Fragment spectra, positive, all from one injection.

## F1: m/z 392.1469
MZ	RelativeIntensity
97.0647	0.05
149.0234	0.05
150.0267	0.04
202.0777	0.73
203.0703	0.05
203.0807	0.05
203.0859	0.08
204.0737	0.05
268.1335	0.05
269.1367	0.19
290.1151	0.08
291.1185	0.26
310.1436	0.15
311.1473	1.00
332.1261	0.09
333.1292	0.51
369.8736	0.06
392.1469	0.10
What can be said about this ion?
The ion is C21H23NNaO5+. This ion alone may not settle the call. RT 4.3 min.

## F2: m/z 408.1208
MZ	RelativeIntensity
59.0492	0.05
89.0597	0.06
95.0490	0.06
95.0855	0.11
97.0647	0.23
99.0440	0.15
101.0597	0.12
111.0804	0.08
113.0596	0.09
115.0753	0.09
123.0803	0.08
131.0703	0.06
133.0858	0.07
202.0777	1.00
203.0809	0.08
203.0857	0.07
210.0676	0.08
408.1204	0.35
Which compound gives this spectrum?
Tentatively Diacetylmorphine (Heroin), CC(=O)Oc1ccc2c3c1OC1C(OC(C)=O)C=CC4C(C2)N(C)CCC341 or a related isomer (C21H23NO5, [M+K]+). This ion alone may not settle the call. RT 4.4 min.
Peaks:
  m/z 408.1204 C21H23KNO5+ (precursor)
  m/z 210.0676 C12H13KN+
  m/z 203.0857 C16H11+
  m/z 131.0703 C6H11O3+
  m/z 115.0753 C6H11O2+
  m/z 113.0596 C6H9O2+
  m/z 111.0804 C7H11O+
  m/z 101.0597 C5H9O2+
  m/z 99.0440 C5H7O2+
  m/z 97.0647 C6H9O+
  m/z 95.0855 C7H11+
  m/z 95.0490 C6H7O+
  m/z 59.0492 C3H7O+

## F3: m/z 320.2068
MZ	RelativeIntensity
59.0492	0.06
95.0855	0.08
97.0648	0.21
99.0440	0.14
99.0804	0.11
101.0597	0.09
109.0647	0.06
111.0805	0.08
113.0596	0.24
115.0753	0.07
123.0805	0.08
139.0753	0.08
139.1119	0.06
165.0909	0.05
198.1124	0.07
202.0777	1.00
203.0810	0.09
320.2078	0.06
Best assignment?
Ion formula probably C15H30NO6+. The call may need more than this one scan. Much of the strong signal is not assigned to this ion. RT 4.4 min.

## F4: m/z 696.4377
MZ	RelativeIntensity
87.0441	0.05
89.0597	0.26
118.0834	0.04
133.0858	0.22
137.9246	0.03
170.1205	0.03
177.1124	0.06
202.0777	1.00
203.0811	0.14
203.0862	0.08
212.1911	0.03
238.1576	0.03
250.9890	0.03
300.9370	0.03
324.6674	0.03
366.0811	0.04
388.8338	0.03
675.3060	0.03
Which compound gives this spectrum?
Likely HO-PEG15-OH, OCCOCCOCCOCCOCCOCCOCCOCCOCCOCCOCCOCCOCCOCCOCCO (C30H62O16, [M+NH4]+). RT 4.4 min.
Ranked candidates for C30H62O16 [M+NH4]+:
  HO-PEG15-OH, OCCOCCOCCOCCOCCOCCOCCOCCOCCOCCOCCOCCOCCOCCOCCO (0.81)
  not listed (0.19)
Peaks:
  m/z 203.0862 C16H11+
  m/z 177.1124 C8H17O4+ (piece *CCOCCOCCOCCO)
  m/z 133.0858 C6H13O3+ (piece *CCOCCOCCO)
  m/z 89.0597 C4H9O2+ (piece *CCOCCO)
  m/z 87.0441 C4H7O2+

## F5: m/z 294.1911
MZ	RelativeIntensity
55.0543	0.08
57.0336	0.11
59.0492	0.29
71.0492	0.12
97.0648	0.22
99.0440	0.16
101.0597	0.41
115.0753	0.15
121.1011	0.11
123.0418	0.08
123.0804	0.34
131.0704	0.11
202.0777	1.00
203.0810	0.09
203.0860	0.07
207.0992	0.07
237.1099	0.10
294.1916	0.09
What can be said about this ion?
Ion formula probably C13H28NO6+. RT 4.4 min.
Peaks:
  m/z 294.1916 C13H28NO6+ (precursor)
  m/z 131.0704 C6H11O3+
  m/z 115.0753 C6H11O2+
  m/z 101.0597 C5H9O2+
  m/z 99.0440 C5H7O2+
  m/z 97.0648 C6H9O+
  m/z 71.0492 C4H7O+
  m/z 59.0492 C3H7O+
  m/z 57.0336 C3H5O+
  m/z 55.0543 C4H7+

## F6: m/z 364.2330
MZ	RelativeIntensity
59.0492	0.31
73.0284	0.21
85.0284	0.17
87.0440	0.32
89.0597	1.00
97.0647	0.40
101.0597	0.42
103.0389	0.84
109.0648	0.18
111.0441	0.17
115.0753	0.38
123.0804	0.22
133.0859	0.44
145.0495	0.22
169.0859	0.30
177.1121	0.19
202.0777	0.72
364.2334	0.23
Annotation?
Fragments with one fitting formula: 145.0495 C6H9O4+, 133.0859 C6H13O3+, 115.0753 C6H11O2+, 111.0441 C6H7O2+, 109.0648 C7H9O+, 103.0389 C4H7O3+, 101.0597 C5H9O2+, 97.0647 C6H9O+, 89.0597 C4H9O2+, 87.0440 C4H7O2+, 85.0284 C4H5O2+, 73.0284 C3H5O2+, 59.0492 C3H7O+. Often a marker: 133.0859 (polyethylene glycol unit), 89.0597 (polyethylene glycol unit); isomers are possible. RT 4.4 min.

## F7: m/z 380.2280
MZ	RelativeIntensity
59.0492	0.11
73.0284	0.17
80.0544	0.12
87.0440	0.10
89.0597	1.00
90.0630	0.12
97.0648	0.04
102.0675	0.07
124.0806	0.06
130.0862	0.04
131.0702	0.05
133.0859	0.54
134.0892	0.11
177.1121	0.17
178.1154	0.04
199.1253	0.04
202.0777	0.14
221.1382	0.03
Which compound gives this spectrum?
Ion formula probably C17H34NO8+. RT 4.5 min.
Peaks:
  m/z 177.1121 C8H17O4+
  m/z 133.0859 C6H13O3+
  m/z 131.0702 C6H11O3+
  m/z 130.0862 C6H12NO2+
  m/z 89.0597 C4H9O2+
  m/z 87.0440 C4H7O2+
  m/z 73.0284 C3H5O2+
  m/z 59.0492 C3H7O+

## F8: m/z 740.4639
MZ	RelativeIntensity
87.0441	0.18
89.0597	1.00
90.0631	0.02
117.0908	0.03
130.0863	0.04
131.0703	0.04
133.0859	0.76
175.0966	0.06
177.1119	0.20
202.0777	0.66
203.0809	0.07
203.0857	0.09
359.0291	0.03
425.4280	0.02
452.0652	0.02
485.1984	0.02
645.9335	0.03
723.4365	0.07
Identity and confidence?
Likely HO-PEG16-OH, OCCOCCOCCOCCOCCOCCOCCOCCOCCOCCOCCOCCOCCOCCOCCOCCO (C32H66O17, [M+NH4]+). Class: Organooxygen compounds. RT 4.5 min.
Ranked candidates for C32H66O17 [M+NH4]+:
  HO-PEG16-OH, OCCOCCOCCOCCOCCOCCOCCOCCOCCOCCOCCOCCOCCOCCOCCOCCO (0.79)
  not listed (0.21)
Peaks:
  m/z 723.4365 C32H67O17+
  m/z 203.0857 C16H11+
  m/z 177.1119 C8H17O4+ (piece *CCOCCOCCOCCO)
  m/z 175.0966 C8H15O4+
  m/z 133.0859 C6H13O3+ (piece *CCOCCOCCO)
  m/z 131.0703 C6H11O3+
  m/z 89.0597 C4H9O2+ (piece *CCOCCO)
  m/z 87.0441 C4H7O2+

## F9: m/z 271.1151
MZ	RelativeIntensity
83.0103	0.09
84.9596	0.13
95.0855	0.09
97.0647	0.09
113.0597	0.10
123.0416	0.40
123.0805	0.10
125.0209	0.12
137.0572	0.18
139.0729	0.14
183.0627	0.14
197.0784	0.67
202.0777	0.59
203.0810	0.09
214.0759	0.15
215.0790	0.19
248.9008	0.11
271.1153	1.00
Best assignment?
C11H20NaO6+; most likely C11H20O6 as [M+Na]+. No structure assigned. RT 4.5 min.
Peaks:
  m/z 271.1153 C11H20NaO6+ (precursor)
  m/z 197.0784 C8H14NaO4+
  m/z 183.0627 C7H12NaO4+
  m/z 139.0729 C6H12NaO2+
  m/z 137.0572 C6H10NaO2+
  m/z 125.0209 C4H6NaO3+
  m/z 123.0416 C5H8NaO2+
  m/z 113.0597 C6H9O2+
  m/z 97.0647 C6H9O+
  m/z 95.0855 C7H11+
  m/z 83.0103 C2H4NaO2+

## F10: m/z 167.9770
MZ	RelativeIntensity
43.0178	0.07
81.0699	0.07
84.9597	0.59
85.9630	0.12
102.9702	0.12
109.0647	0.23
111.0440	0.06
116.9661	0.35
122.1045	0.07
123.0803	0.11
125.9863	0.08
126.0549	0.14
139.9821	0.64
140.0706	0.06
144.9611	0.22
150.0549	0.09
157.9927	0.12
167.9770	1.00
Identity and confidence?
Precursor loses CO to 139.9821. RT 4.6 min.

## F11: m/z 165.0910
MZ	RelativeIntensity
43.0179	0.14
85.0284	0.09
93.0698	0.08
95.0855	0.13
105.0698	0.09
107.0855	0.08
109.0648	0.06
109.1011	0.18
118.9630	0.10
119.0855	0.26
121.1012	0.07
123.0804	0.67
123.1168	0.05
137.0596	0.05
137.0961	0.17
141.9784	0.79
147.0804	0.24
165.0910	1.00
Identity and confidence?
The ion is C10H13O2+. RT 4.6 min.
Peaks:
  m/z 165.0910 C10H13O2+ (precursor)
  m/z 147.0804 C10H11O+
  m/z 137.0596 C8H9O2+
  m/z 119.0855 C9H11+
  m/z 109.1011 C8H13+
  m/z 109.0648 C7H9O+
  m/z 107.0855 C8H11+
  m/z 105.0698 C8H9+
  m/z 95.0855 C7H11+
  m/z 93.0698 C7H9+
  m/z 85.0284 C4H5O2+
  m/z 43.0179 C2H3O+

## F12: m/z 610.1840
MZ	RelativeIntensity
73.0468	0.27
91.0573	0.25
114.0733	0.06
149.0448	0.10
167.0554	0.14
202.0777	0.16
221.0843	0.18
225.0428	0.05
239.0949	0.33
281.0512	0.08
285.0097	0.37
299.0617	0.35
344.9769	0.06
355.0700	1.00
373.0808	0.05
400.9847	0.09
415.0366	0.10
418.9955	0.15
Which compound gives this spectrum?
Reads as siloxane background ion. RT 4.6 min.

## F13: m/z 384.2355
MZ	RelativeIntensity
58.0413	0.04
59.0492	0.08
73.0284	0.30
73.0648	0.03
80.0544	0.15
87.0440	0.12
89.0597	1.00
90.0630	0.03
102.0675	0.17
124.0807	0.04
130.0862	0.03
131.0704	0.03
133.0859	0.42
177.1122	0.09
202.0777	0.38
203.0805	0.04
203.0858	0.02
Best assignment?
Fragments with one fitting formula: 133.0859 C6H13O3+, 89.0597 C4H9O2+, 87.0440 C4H7O2+, 73.0284 C3H5O2+, 59.0492 C3H7O+. Often a marker: 133.0859 (polyethylene glycol unit), 89.0597 (polyethylene glycol unit); isomers are possible. RT 4.6 min.

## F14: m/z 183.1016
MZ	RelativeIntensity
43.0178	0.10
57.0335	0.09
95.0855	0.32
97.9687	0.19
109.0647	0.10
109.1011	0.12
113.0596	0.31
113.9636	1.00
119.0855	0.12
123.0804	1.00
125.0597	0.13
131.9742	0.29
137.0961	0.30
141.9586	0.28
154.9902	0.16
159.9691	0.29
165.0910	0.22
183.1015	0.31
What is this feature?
C10H15O3+; most likely C10H14O3 as [M+H]+. No structure assigned. RT 4.6 min.
Peaks:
  m/z 183.1015 C10H15O3+ (precursor)
  m/z 165.0910 C10H13O2+
  m/z 125.0597 C7H9O2+
  m/z 119.0855 C9H11+
  m/z 113.0596 C6H9O2+
  m/z 109.1011 C8H13+
  m/z 109.0647 C7H9O+
  m/z 95.0855 C7H11+
  m/z 57.0335 C3H5O+
  m/z 43.0178 C2H3O+

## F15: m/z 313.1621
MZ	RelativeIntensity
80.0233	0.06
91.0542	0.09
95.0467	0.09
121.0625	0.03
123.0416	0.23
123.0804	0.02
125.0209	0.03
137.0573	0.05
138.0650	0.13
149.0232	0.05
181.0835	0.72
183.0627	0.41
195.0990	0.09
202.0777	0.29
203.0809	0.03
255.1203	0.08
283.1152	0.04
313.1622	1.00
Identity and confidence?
C14H26NaO6+; most likely C14H26O6 as [M+Na]+. No structure assigned. RT 4.6 min.
Peaks:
  m/z 313.1622 C14H26NaO6+ (precursor)
  m/z 283.1152 C12H20NaO6+
  m/z 255.1203 C11H20NaO5+
  m/z 195.0990 C9H16NaO3+
  m/z 183.0627 C7H12NaO4+
  m/z 181.0835 C8H14NaO3+
  m/z 137.0573 C6H10NaO2+
  m/z 123.0416 C5H8NaO2+
  m/z 121.0625 C6H10NaO+
  m/z 95.0467 C4H8NaO+
  m/z 91.0542 C7H7+

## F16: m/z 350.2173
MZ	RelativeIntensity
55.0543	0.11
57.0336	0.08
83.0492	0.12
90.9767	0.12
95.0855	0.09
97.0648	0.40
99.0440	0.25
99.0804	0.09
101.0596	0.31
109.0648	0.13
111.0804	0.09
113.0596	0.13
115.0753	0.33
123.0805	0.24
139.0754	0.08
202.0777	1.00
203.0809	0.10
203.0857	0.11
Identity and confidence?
C16H32NO7+; most likely C16H28O7 as [M+NH4]+. No structure assigned. RT 4.7 min.
Peaks:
  m/z 139.0754 C8H11O2+
  m/z 115.0753 C6H11O2+
  m/z 113.0596 C6H9O2+
  m/z 111.0804 C7H11O+
  m/z 109.0648 C7H9O+
  m/z 101.0596 C5H9O2+
  m/z 99.0804 C6H11O+
  m/z 99.0440 C5H7O2+
  m/z 97.0648 C6H9O+
  m/z 95.0855 C7H11+
  m/z 83.0492 C5H7O+
  m/z 57.0336 C3H5O+
  m/z 55.0543 C4H7+

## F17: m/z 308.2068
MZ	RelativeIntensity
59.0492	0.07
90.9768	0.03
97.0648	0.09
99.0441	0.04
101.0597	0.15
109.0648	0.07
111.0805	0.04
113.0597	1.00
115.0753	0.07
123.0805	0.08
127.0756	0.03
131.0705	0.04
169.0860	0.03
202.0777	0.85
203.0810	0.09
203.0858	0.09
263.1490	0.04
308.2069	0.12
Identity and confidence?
C14H30NO6+; most likely C14H26O6 as [M+NH4]+. No structure assigned. This ion alone may not settle the call. RT 4.7 min.
Peaks:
  m/z 308.2069 C14H30NO6+ (precursor)
  m/z 263.1490 C12H23O6+
  m/z 115.0753 C6H11O2+
  m/z 113.0597 C6H9O2+
  m/z 109.0648 C7H9O+
  m/z 101.0597 C5H9O2+
  m/z 99.0441 C5H7O2+
  m/z 97.0648 C6H9O+
  m/z 59.0492 C3H7O+

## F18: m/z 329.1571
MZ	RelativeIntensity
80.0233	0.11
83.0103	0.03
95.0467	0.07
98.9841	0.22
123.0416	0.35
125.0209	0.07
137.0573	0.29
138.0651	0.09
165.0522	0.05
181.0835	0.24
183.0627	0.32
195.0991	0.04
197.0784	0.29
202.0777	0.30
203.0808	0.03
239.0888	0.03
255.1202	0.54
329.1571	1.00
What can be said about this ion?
C14H26NaO7+; most likely C14H26O7 as [M+Na]+. No structure assigned. RT 4.7 min.
Peaks:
  m/z 329.1571 C14H26NaO7+ (precursor)
  m/z 255.1202 C11H20NaO5+
  m/z 239.0888 C10H16NaO5+
  m/z 197.0784 C8H14NaO4+
  m/z 195.0991 C9H16NaO3+
  m/z 183.0627 C7H12NaO4+
  m/z 181.0835 C8H14NaO3+
  m/z 165.0522 C7H10NaO3+
  m/z 137.0573 C6H10NaO2+
  m/z 125.0209 C4H6NaO3+
  m/z 123.0416 C5H8NaO2+
  m/z 95.0467 C4H8NaO+
  m/z 83.0103 C2H4NaO2+

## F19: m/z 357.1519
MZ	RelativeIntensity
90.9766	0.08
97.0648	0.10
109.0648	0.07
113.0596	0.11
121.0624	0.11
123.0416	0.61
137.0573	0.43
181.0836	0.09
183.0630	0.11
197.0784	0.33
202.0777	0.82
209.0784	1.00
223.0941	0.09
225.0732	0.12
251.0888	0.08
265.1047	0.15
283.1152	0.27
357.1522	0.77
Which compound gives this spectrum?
C15H26NaO8+; most likely C15H26O8 as [M+Na]+. No structure assigned. RT 4.8 min.
Peaks:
  m/z 357.1522 C15H26NaO8+ (precursor)
  m/z 283.1152 C12H20NaO6+
  m/z 265.1047 C12H18NaO5+
  m/z 251.0888 C11H16NaO5+
  m/z 225.0732 C9H14NaO5+
  m/z 223.0941 C10H16NaO4+
  m/z 209.0784 C9H14NaO4+
  m/z 197.0784 C8H14NaO4+
  m/z 183.0630 C7H12NaO4+
  m/z 181.0836 C8H14NaO3+
  m/z 137.0573 C6H10NaO2+
  m/z 123.0416 C5H8NaO2+
  m/z 121.0624 C6H10NaO+
  m/z 113.0596 C6H9O2+
  m/z 109.0648 C7H9O+
  m/z 97.0648 C6H9O+

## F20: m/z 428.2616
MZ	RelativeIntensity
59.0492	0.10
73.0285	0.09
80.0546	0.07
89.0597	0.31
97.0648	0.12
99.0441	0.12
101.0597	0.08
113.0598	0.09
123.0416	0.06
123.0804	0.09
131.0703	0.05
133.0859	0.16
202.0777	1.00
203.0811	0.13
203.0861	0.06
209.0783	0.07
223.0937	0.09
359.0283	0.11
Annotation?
Fragments with one fitting formula: 133.0859 C6H13O3+, 131.0703 C6H11O3+, 113.0598 C6H9O2+, 101.0597 C5H9O2+, 99.0441 C5H7O2+, 97.0648 C6H9O+, 89.0597 C4H9O2+, 73.0285 C3H5O2+, 59.0492 C3H7O+. Often a marker: 133.0859 (polyethylene glycol unit), 89.0597 (polyethylene glycol unit); isomers are possible. Ranked ion formulas (unconfirmed): C20H39NNaO7+ (score 0.09, explains 79%). RT 4.8 min.

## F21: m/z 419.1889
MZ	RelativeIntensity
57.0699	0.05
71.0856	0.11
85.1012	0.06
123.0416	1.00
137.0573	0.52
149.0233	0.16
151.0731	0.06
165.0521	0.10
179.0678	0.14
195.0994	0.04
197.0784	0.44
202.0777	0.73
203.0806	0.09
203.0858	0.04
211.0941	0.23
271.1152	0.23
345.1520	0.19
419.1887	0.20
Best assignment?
Fragments with one fitting formula: 85.1012 C6H13+, 71.0856 C5H11+, 57.0699 C4H9+. Ranked ion formulas (unconfirmed): C17H32NaO10+ (score 0.42, explains 94%). RT 4.9 min.

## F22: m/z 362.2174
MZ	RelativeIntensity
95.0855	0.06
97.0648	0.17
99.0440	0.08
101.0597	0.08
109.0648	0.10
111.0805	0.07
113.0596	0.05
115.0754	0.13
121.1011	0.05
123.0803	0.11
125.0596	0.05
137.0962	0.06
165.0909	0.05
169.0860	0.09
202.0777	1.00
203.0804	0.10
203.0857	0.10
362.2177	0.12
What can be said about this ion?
Ion formula probably C17H32NO7+. This ion alone may not settle the call. Much of the strong signal is not assigned to this ion. RT 4.9 min.

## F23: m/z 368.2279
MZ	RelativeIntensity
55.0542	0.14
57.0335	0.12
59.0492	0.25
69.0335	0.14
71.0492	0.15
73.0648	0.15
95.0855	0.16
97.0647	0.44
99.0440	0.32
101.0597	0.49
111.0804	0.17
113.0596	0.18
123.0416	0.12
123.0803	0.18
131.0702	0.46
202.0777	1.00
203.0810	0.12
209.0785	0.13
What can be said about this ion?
C16H34NO8+; most likely C16H30O8 as [M+NH4]+. No structure assigned. RT 4.9 min.
Peaks:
  m/z 131.0702 C6H11O3+
  m/z 113.0596 C6H9O2+
  m/z 111.0804 C7H11O+
  m/z 101.0597 C5H9O2+
  m/z 99.0440 C5H7O2+
  m/z 97.0647 C6H9O+
  m/z 95.0855 C7H11+
  m/z 73.0648 C4H9O+
  m/z 71.0492 C4H7O+
  m/z 69.0335 C4H5O+
  m/z 59.0492 C3H7O+
  m/z 57.0335 C3H5O+
  m/z 55.0542 C4H7+

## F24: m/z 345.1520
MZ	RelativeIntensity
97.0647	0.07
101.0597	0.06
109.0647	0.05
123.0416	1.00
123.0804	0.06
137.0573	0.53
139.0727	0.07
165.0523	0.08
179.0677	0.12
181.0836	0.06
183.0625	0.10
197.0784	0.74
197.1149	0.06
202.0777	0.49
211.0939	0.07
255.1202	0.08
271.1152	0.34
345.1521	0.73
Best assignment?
C14H26NaO8+; most likely C14H26O8 as [M+Na]+. No structure assigned. RT 4.9 min.
Peaks:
  m/z 345.1521 C14H26NaO8+ (precursor)
  m/z 271.1152 C11H20NaO6+
  m/z 255.1202 C11H20NaO5+
  m/z 211.0939 C9H16NaO4+
  m/z 197.1149 C9H18NaO3+
  m/z 197.0784 C8H14NaO4+
  m/z 183.0625 C7H12NaO4+
  m/z 181.0836 C8H14NaO3+
  m/z 179.0677 C8H12NaO3+
  m/z 165.0523 C7H10NaO3+
  m/z 139.0727 C6H12NaO2+
  m/z 137.0573 C6H10NaO2+
  m/z 123.0416 C5H8NaO2+
  m/z 109.0647 C7H9O+
  m/z 101.0597 C5H9O2+
  m/z 97.0647 C6H9O+

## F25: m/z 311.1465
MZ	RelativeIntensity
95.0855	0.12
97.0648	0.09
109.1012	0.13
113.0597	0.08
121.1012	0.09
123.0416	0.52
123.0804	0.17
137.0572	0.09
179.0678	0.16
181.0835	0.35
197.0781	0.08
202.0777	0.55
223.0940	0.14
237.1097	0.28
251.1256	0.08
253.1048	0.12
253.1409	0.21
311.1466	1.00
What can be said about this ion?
Ion formula probably C14H24NaO6+. RT 4.9 min.
Peaks:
  m/z 311.1466 C14H24NaO6+ (precursor)
  m/z 253.1409 C12H22NaO4+
  m/z 253.1048 C11H18NaO5+
  m/z 251.1256 C12H20NaO4+
  m/z 237.1097 C11H18NaO4+
  m/z 223.0940 C10H16NaO4+
  m/z 197.0781 C8H14NaO4+
  m/z 181.0835 C8H14NaO3+
  m/z 179.0678 C8H12NaO3+
  m/z 137.0572 C6H10NaO2+
  m/z 123.0416 C5H8NaO2+
  m/z 113.0597 C6H9O2+
  m/z 109.1012 C8H13+
  m/z 97.0648 C6H9O+
  m/z 95.0855 C7H11+

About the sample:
Mass spectrometer: Orbitrap Exploris 120
Run details: method: positive mode, MS2, Orbitrap Exploris 120; run type: blank
Dataset: DOM Interlab LCMS Study - Lab 19
Tags: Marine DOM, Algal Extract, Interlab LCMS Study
